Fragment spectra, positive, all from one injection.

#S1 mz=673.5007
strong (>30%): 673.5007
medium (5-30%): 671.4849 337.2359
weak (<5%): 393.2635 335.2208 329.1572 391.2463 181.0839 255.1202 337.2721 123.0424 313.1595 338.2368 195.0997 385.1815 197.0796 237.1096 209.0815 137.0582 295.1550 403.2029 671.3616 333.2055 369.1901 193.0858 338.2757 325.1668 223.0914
Tentative composition C39H70NaO7+. tR 7.0 min.

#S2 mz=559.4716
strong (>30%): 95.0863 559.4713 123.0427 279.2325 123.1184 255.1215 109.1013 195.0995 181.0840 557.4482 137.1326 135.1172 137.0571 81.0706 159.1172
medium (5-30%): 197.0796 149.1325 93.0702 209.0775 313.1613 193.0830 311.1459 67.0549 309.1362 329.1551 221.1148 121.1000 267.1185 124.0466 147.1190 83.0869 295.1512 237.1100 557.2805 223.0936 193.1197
Small ions: 159.1172 C12H15+, 149.1325 C11H17+, 137.1326 C10H17+, 135.1172 C10H15+, 109.1013 C8H13+, 95.0863 C7H11+, 93.0702 C7H9+, 81.0706 C6H9+, 67.0549 C5H7+. No formula scored well. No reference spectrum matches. tR 7.2 min.

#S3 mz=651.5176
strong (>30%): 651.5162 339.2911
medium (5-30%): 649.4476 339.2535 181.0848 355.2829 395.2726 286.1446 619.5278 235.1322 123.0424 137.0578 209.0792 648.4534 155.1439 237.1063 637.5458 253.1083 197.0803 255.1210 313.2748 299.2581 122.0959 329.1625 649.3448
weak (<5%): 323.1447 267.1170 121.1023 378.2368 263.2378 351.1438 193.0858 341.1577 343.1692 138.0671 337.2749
Small ions: 155.1439 C10H19O+, 121.1023 C9H13+. No formula scored well. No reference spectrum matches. tR 7.5 min.

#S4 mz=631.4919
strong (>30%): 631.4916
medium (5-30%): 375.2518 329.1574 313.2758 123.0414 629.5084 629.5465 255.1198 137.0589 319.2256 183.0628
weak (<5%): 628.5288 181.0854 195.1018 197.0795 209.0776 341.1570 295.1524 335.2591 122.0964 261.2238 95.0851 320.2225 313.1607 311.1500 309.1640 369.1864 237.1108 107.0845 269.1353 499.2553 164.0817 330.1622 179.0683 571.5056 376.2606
Small ions: 122.0964 C8H12N+, 95.0851 C7H11+. No formula scored well. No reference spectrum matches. tR 7.6 min.

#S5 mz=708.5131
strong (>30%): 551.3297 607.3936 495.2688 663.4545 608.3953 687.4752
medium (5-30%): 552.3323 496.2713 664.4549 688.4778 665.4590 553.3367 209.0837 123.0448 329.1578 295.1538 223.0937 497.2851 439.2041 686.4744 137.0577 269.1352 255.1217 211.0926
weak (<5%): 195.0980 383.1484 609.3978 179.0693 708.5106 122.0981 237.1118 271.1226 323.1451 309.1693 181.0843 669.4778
Precursor loses C2H7N to 663.4545. No formula scored well. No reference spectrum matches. tR 8.6 min.

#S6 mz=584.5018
strong (>30%): 584.5013 [C36H67NNaO3+ precursor] 306.2800 [C20H36NO+] 308.2951 [C20H38NO+]
medium (5-30%): 324.2904 [C20H38NO2+] 326.3072 [C20H40NO2+]
weak (<5%): 328.2619 [C20H35NNaO+] 307.2761 123.0416
C36H67NNaO3+; most likely C36H67NO3 as [M+Na]+. No structure assigned. Another ion of the same compound would help confirm this. tR 8.8 min.

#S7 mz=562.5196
strong (>30%): 306.2797 [C20H36NO+]
medium (5-30%): 307.2829 324.2905 [C20H38NO2+]
weak (<5%): 325.2923
C36H68NO3+; most likely C36H67NO3 as [M+H]+. No structure assigned. tR 8.8 min.
Candidates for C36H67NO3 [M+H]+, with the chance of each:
- CCCCCC=CCC=CCCCCCCCC(=O)NCCOC(=O)CCCCCCCCCCCCCCC (in silico), p=15%
- N-hexadecanoyl-N-(2-hydroxyethyl)octadeca-9,12-dienamide, CCCCCC=CCC=CCCCCCCCC(=O)N(CCO)C(=O)CCCCCCCCCCCCCCC, p=7%
- 2-(hexadecanoylamino)ethyl (9Z,12Z)-octadeca-9,12-dienoate, CCCCCC=CCC=CCCCCCCCC(=O)OCCNC(=O)CCCCCCCCCCCCCCC, p=6%
- not listed, p=72%

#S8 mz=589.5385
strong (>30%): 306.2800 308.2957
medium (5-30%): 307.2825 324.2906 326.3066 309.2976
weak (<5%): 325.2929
C38H70NO3+; most likely C38H69NO3 as [M+H]+. No structure assigned. The selected precursor is its M+1 isotope peak. tR 8.8 min.

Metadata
Sample origin: Pyrenochaeta gentianicola
MS platform: impact HD
Preparation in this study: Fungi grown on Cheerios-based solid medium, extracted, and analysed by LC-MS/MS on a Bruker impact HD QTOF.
Medium: Cheerios-based medium
Material: fungal culture extract
Data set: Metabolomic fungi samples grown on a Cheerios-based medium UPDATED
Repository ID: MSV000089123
